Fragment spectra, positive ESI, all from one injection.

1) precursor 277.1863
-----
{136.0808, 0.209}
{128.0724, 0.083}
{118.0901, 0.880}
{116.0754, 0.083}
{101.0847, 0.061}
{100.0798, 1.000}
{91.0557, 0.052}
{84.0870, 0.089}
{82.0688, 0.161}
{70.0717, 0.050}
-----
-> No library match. No formula scored well. RT 111 s.

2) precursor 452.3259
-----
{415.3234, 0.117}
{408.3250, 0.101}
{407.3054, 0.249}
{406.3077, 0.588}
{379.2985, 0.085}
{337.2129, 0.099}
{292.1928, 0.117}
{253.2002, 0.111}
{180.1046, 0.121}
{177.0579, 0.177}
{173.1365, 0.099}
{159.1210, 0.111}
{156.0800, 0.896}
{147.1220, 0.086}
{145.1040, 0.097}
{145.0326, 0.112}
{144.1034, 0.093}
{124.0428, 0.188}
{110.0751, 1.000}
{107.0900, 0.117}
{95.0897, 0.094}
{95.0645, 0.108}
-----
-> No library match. No formula scored well. Losses from the precursor: CH3NO to 407.3054. RT 277 s.

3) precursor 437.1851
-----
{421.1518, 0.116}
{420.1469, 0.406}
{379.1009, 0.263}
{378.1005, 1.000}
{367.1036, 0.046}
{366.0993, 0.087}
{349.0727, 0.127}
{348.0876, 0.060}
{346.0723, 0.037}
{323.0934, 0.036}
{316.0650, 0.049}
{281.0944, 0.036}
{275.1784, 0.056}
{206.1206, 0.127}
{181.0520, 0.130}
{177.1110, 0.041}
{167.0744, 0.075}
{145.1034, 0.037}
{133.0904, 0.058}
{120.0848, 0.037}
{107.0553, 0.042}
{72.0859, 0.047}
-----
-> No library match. Tentative formulas, best first: C23H25N4O5+ (76% of fragment height). RT 240 s.

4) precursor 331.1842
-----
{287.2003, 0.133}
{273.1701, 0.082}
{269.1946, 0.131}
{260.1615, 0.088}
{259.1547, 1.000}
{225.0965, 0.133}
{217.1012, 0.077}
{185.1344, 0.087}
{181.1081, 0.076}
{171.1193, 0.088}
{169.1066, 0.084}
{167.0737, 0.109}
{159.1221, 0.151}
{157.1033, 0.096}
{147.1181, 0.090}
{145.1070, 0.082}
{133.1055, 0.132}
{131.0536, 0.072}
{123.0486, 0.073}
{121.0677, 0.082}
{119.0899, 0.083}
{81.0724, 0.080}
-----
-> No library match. Tentative formulas, best first: C19H27N2OS+ (68% of fragment height). RT 230 s.

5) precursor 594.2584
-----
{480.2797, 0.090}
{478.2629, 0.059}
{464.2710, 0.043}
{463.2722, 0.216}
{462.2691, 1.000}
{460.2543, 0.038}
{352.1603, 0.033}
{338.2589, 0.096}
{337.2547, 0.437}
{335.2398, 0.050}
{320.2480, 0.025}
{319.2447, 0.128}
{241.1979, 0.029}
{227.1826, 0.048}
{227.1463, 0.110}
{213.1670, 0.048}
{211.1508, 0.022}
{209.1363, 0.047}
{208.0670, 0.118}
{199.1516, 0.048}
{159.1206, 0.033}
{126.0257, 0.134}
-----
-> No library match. Tentative formulas, best first: C26H44NO12S+ (94% of fragment height). RT 244 s.

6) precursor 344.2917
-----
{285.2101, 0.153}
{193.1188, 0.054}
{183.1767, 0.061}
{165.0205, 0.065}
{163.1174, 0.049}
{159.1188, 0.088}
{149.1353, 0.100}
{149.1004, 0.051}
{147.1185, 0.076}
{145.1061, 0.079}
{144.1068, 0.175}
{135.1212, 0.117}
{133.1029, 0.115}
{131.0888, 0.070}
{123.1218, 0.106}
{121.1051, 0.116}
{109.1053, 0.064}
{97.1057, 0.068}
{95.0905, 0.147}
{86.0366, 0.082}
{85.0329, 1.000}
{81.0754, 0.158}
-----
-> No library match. No formula scored well. RT 344 s.

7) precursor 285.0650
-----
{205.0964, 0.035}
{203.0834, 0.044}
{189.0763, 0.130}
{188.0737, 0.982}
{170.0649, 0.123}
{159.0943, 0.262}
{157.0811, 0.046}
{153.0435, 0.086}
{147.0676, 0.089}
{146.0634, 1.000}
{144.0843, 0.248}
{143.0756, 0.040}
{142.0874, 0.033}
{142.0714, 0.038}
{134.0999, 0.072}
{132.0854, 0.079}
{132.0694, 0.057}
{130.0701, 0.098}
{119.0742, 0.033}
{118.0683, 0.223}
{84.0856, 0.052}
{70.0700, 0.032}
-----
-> Ion formula probably C11H14N2O5P+. Much of the strong signal is not assigned to this ion. RT 57 s.

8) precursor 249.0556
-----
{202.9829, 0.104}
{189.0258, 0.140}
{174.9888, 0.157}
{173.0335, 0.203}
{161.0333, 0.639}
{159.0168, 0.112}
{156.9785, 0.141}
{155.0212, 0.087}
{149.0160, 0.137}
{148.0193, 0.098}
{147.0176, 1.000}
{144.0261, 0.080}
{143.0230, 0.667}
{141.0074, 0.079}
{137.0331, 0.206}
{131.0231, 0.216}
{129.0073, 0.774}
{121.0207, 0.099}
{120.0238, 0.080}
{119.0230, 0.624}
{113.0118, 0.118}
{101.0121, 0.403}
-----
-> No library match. Tentative formulas, best first: C8H13N2O5S+ (85% of fragment height). RT 16 s.

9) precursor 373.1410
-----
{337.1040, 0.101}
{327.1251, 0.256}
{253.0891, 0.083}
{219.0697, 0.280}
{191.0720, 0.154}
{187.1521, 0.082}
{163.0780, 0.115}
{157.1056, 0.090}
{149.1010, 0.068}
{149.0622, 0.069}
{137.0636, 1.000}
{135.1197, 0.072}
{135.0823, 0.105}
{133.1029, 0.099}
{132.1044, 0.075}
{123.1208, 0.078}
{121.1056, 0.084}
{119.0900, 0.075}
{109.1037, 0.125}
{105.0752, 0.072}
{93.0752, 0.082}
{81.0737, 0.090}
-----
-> Probably not a sample metabolite as such: calcium adduct ion, CaC12H29O10+. Estimated probability 0.51. RT 243 s.

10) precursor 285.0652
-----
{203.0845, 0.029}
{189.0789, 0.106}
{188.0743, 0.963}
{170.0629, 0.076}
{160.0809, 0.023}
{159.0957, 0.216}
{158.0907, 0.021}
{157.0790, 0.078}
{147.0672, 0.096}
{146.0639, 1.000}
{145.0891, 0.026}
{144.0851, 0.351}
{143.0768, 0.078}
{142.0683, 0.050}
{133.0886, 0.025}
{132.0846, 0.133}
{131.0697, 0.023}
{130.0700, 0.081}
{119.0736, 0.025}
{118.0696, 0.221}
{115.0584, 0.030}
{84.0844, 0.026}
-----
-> Ion formula probably C11H14N2O5P+. Much of the strong signal is not assigned to this ion. RT 74 s.

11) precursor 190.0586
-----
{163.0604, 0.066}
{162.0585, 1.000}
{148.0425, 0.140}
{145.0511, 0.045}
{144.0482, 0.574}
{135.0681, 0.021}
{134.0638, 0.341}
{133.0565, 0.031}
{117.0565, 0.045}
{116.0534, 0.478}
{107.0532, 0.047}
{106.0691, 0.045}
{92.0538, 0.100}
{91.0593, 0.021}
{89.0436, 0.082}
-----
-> Probably not a sample metabolite as such: aluminium adduct ion, AlC10H11O2+. Estimated probability 0.58. RT 159 s.

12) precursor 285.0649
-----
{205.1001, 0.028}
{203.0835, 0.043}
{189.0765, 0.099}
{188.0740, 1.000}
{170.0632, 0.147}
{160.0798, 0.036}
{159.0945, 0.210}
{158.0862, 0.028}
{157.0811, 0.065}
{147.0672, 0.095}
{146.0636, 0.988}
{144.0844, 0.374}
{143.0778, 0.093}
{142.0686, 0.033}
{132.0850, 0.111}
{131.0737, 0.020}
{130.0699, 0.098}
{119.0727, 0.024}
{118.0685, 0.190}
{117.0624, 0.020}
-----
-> Ion formula probably C11H14N2O5P+. Much of the strong signal is not assigned to this ion. RT 77 s.

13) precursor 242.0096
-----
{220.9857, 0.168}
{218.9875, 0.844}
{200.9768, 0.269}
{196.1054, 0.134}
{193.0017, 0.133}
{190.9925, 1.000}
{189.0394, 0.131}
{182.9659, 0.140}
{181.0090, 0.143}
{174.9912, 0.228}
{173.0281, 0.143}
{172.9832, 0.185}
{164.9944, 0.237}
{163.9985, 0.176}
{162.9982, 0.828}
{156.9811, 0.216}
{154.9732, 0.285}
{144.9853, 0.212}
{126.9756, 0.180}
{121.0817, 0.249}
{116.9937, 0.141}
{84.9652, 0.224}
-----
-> Reads as inorganic or metal-containing ion. A better scan would help confirm this. Estimated probability 0.78. RT 21 s.

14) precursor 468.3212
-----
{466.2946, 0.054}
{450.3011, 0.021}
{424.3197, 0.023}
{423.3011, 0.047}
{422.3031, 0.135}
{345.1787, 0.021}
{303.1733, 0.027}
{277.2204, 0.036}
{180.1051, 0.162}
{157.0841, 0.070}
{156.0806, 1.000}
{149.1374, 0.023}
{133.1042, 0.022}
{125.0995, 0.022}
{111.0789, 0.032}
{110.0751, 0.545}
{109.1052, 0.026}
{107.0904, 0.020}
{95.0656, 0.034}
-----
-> [M+H]+ of C28H41N3O3; a weak lead is CCC=CCC=CCC=CCC=CCC=CCCCCCC(=O)NC(Cc1ncc[nH]1)C(=O)O or something close to it. A better scan would help confirm this. Estimated probability 0.59. RT 258 s.
Possible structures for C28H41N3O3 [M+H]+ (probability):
- CCC=CCC=CCC=CCC=CCC=CCCCCCC(=O)NC(Cc1ncc[nH]1)C(=O)O, p=0.18
- not listed, p=0.82
Fragment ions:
- 156.0806: C11H10N+
- 423.3011: C27H39N2O2+ (loss of CH3NO)

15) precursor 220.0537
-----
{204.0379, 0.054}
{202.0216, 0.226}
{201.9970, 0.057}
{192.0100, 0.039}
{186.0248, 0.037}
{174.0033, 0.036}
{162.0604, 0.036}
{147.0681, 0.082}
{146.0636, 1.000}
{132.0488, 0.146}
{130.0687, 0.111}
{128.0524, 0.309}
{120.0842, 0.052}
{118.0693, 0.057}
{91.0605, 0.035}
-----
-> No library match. Tentative formulas, best first: C9H12ClFNO2+ (60% of fragment height). RT 187 s.

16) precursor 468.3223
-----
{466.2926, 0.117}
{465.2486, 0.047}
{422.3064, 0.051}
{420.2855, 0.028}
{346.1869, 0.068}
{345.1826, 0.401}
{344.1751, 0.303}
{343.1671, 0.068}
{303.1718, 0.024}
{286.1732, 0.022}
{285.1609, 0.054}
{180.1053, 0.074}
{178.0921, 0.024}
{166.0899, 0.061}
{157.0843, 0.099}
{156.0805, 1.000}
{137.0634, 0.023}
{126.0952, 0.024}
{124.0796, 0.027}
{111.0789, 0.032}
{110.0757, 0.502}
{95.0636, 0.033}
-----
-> Ion formula probably C28H42N3O3+. A better scan would help confirm this. RT 250 s.

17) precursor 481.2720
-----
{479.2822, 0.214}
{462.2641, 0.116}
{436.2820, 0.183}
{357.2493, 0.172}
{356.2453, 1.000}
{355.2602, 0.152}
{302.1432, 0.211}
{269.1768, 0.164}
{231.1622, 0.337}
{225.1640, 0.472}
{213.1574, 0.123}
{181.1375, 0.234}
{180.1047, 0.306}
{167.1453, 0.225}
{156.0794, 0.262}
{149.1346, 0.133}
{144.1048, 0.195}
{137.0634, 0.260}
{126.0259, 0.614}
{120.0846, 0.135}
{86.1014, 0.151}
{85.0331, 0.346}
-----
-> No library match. No formula scored well. RT 231 s.

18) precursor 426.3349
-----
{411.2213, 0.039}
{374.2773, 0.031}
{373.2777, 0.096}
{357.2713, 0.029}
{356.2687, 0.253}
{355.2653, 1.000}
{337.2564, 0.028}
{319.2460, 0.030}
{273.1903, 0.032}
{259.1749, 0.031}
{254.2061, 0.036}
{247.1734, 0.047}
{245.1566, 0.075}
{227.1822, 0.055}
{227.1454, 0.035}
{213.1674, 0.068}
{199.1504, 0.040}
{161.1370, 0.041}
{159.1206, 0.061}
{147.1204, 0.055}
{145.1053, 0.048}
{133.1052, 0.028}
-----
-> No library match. Tentative formulas, best first: C23H44N3O4+ (52% of fragment height). RT 325 s.

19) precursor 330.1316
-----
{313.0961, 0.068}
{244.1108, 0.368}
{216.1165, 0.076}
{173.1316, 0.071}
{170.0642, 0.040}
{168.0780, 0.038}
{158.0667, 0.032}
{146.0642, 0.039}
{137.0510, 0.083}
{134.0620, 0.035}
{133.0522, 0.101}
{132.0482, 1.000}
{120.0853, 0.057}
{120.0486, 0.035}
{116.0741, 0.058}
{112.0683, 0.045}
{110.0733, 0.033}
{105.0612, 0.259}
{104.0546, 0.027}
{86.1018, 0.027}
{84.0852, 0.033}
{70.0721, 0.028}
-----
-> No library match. Tentative formulas, best first: C14H24N3O2S2+ (79% of fragment height). RT 180 s.

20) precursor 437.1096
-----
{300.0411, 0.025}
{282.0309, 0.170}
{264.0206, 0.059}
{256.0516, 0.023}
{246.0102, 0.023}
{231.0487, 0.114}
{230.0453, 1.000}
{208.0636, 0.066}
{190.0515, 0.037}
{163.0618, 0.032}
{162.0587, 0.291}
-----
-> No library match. No formula scored well. RT 161 s.

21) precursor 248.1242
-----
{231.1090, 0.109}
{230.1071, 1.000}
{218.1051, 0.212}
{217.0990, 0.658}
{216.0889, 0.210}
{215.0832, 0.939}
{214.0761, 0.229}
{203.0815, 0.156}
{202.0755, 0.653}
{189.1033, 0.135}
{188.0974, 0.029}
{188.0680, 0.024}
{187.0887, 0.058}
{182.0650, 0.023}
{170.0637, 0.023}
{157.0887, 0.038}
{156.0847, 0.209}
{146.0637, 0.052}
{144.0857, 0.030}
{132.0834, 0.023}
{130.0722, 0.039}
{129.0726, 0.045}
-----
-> Reads as metal adduct ion. Estimated probability 0.51. RT 152 s.

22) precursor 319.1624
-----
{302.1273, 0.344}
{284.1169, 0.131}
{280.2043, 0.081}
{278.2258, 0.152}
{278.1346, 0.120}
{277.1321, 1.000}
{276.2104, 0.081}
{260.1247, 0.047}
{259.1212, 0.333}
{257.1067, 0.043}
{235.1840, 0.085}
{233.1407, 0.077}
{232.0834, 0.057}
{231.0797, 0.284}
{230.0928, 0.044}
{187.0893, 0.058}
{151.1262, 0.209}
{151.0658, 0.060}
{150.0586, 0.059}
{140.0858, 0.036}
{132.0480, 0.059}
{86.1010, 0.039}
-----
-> Reads as metal adduct ion. Estimated probability 0.55. RT 170 s.

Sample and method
Organism or sample type: Mus musculus
MS platform: impact
Run details: health: Chagas disease (infected); material: feces; method: LC-MS C18 positive ESI, maXis Impact; time: day 28 post-infection; extract: 50% methanol; latitude and longitude as deposited: 32.84 N, 117.26 W; treatment: Trypanosoma cruzi infection (CL+Luc); infection phase: post
